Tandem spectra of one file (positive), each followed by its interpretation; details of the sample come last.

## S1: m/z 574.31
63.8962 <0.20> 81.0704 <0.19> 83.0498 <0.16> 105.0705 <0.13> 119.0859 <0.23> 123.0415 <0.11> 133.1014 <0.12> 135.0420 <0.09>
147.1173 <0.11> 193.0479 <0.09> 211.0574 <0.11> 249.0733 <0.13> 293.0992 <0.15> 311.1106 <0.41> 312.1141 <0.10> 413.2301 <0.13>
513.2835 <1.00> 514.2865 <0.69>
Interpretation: Low-mass fragments fit 147.1173 C11H15+, 133.1014 C10H13+, 119.0859 C9H11+, 105.0705 C8H9+, 83.0498 C5H7O+, 81.0704 C6H9+. No confident formula. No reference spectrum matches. Eluted at 422 s.

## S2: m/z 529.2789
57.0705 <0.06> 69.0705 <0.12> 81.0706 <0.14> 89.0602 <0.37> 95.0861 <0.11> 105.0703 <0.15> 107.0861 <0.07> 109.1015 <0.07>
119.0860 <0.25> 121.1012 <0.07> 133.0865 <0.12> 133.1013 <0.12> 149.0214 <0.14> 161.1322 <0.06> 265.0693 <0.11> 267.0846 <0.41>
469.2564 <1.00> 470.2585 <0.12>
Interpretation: Low-mass fragments fit 161.1322 C12H17+, 133.1013 C10H13+, 133.0865 C6H13O3+, 119.0860 C9H11+, 109.1015 C8H13+, 107.0861 C8H11+, 105.0703 C8H9+, 95.0861 C7H11+, 89.0602 C4H9O2+, 81.0706 C6H9+, 69.0705 C5H9+, 57.0705 C4H9+. No confident formula. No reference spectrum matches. Eluted at 423 s.

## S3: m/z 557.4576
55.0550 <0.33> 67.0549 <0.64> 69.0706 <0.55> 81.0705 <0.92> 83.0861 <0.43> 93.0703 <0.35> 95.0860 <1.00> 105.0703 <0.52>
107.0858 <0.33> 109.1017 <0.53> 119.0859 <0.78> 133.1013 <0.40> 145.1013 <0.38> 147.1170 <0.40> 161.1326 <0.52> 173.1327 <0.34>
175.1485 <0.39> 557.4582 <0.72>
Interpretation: Low-mass fragments fit 173.1327 C13H17+, 161.1326 C12H17+, 147.1170 C11H15+, 145.1013 C11H13+, 133.1013 C10H13+, 119.0859 C9H11+, 109.1017 C8H13+, 107.0858 C8H11+, 105.0703 C8H9+, 95.0860 C7H11+, 93.0703 C7H9+, 83.0861 C6H11+, 81.0705 C6H9+, 69.0706 C5H9+, 67.0549 C5H7+, 55.0550 C4H7+. No confident formula. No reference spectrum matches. Eluted at 427 s.

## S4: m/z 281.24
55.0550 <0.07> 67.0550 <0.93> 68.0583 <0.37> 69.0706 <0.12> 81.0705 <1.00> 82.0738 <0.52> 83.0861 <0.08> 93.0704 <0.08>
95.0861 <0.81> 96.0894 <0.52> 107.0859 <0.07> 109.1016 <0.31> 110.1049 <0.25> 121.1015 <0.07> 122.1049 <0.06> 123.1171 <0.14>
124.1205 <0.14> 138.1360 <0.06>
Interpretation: Low-mass fragments fit 81.0705 C6H9+, 69.0706 C5H9+, 67.0550 C5H7+, 55.0550 C4H7+. No confident formula. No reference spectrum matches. Eluted at 427 s.

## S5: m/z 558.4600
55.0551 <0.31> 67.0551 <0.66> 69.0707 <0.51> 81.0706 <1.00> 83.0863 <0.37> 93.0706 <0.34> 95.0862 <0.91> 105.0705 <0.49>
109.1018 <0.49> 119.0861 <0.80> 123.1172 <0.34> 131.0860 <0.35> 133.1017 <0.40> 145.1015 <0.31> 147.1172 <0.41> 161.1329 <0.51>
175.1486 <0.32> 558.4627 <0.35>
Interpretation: Best ion formula, uncertain: C36H61O4+. The selected precursor is its M+1 isotope peak. Eluted at 427 s.

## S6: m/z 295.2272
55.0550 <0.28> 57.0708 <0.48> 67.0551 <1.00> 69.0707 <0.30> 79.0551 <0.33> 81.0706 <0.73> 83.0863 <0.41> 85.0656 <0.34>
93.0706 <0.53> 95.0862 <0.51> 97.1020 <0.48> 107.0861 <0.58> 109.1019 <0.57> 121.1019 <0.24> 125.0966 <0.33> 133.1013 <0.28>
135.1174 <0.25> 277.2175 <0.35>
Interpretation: Low-mass fragments fit 135.1174 C10H15+, 133.1013 C10H13+, 125.0966 C8H13O+, 109.1019 C8H13+, 107.0861 C8H11+, 97.1020 C7H13+, 95.0862 C7H11+, 93.0706 C7H9+, 85.0656 C5H9O+, 83.0863 C6H11+, 81.0706 C6H9+, 79.0551 C6H7+, 69.0707 C5H9+, 55.0550 C4H7+. No confident formula. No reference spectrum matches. Eluted at 427 s.

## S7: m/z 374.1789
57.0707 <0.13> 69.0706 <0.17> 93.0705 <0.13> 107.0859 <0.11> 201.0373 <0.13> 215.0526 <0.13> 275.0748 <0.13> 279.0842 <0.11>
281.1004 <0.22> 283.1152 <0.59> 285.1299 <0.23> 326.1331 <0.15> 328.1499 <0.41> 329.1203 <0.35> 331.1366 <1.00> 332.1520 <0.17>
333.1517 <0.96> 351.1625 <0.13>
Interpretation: Low-mass fragments fit 107.0859 C8H11+, 93.0705 C7H9+, 69.0706 C5H9+, 57.0707 C4H9+. No confident formula. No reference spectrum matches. Eluted at 427 s.

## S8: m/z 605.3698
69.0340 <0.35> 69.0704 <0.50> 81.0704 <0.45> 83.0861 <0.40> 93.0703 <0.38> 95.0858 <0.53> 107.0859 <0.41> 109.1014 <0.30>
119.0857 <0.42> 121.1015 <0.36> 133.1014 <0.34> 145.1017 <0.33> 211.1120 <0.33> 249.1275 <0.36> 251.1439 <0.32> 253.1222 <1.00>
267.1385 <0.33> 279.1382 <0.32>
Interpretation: Low-mass fragments fit 145.1017 C11H13+, 133.1014 C10H13+, 119.0857 C9H11+, 109.1014 C8H13+, 107.0859 C8H11+, 95.0858 C7H11+, 93.0703 C7H9+, 83.0861 C6H11+, 81.0704 C6H9+, 69.0704 C5H9+, 69.0340 C4H5O+. No confident formula. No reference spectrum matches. Eluted at 433 s.

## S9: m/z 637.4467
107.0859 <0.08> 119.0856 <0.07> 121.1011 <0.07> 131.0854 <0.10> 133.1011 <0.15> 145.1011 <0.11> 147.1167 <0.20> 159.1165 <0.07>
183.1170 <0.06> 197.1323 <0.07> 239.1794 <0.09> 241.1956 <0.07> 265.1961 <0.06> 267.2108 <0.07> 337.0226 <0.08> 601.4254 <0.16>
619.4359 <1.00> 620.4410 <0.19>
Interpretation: Low-mass fragments fit 159.1165 C12H15+, 147.1167 C11H15+, 145.1011 C11H13+, 133.1011 C10H13+, 131.0854 C10H11+, 119.0856 C9H11+, 107.0859 C8H11+. No confident formula. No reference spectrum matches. Eluted at 437 s.

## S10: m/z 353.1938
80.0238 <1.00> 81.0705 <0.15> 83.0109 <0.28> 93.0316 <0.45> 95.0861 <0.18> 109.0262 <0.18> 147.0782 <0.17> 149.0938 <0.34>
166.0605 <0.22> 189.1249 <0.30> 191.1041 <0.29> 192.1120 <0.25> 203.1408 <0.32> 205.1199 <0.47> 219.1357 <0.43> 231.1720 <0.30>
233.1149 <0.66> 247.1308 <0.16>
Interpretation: Low-mass fragments fit 95.0861 C7H11+, 81.0705 C6H9+, 80.0238 C3H2N3+. No confident formula. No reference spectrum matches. Eluted at 437 s.

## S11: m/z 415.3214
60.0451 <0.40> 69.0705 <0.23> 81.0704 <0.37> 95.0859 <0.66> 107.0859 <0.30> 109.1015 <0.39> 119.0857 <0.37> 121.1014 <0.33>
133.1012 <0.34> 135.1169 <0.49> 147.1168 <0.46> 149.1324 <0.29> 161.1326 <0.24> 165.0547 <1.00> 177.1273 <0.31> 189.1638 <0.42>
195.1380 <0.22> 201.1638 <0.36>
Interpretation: Low-mass fragments fit 161.1326 C12H17+, 149.1324 C11H17+, 147.1168 C11H15+, 135.1169 C10H15+, 133.1012 C10H13+, 119.0857 C9H11+, 109.1015 C8H13+, 107.0859 C8H11+, 95.0859 C7H11+, 81.0704 C6H9+, 69.0705 C5H9+, 60.0451 C2H6NO+. No confident formula. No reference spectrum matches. Eluted at 438 s.

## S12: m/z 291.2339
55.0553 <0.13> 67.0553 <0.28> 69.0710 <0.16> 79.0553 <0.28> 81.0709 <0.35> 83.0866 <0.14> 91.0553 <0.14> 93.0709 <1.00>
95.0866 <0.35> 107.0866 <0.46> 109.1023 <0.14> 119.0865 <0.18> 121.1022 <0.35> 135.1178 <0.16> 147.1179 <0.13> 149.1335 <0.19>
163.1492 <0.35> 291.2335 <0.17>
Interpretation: Low-mass fragments fit 135.1178 C10H15+. No confident formula. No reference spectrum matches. Eluted at 441 s.

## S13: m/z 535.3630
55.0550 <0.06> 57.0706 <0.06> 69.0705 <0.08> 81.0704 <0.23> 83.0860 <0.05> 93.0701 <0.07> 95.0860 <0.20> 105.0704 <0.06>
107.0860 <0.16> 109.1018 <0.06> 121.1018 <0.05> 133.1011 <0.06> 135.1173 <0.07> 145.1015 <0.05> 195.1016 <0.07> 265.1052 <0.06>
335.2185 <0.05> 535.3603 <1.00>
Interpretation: Low-mass fragments fit 145.1015 C11H13+, 135.1173 C10H15+, 133.1011 C10H13+, 109.1018 C8H13+, 107.0860 C8H11+, 105.0704 C8H9+, 95.0860 C7H11+, 93.0701 C7H9+, 83.0860 C6H11+, 81.0704 C6H9+, 69.0705 C5H9+, 57.0706 C4H9+, 55.0550 C4H7+. No confident formula. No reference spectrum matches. Eluted at 442 s.

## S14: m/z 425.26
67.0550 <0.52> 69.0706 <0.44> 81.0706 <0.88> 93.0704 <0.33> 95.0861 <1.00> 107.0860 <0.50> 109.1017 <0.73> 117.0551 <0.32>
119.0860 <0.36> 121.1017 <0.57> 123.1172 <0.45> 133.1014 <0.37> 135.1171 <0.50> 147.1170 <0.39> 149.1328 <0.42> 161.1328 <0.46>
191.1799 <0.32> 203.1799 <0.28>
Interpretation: Low-mass fragments fit 161.1328 C12H17+, 149.1328 C11H17+, 147.1170 C11H15+, 135.1171 C10H15+, 133.1014 C10H13+, 123.1172 C9H15+, 119.0860 C9H11+, 117.0551 C5H9O3+, 109.1017 C8H13+, 107.0860 C8H11+, 95.0861 C7H11+, 93.0704 C7H9+, 81.0706 C6H9+, 69.0706 C5H9+, 67.0550 C5H7+. No confident formula. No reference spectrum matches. Eluted at 449 s.

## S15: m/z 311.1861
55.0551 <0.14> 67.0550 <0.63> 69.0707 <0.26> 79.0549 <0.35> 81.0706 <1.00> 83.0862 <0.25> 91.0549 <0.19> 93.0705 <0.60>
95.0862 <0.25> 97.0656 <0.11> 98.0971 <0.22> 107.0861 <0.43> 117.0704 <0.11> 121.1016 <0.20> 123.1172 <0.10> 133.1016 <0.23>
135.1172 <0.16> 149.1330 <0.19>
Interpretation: Low-mass fragments fit 149.1330 C11H17+, 135.1172 C10H15+, 133.1016 C10H13+, 123.1172 C9H15+, 117.0704 C9H9+, 107.0861 C8H11+, 98.0971 C6H12N+, 97.0656 C6H9O+, 95.0862 C7H11+, 93.0705 C7H9+, 91.0549 C7H7+, 83.0862 C6H11+, 81.0706 C6H9+, 79.0549 C6H7+, 69.0707 C5H9+, 67.0550 C5H7+. No confident formula. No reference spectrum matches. Eluted at 449 s.

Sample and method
Source: Euphorbiaceae
Instrument: Q-Exactive Plus
Preparation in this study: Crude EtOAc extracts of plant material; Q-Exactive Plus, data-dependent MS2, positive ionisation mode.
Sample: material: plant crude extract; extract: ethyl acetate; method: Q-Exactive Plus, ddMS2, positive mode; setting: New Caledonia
Dataset: New Caledonian Euphorbiaceae part1
MassIVE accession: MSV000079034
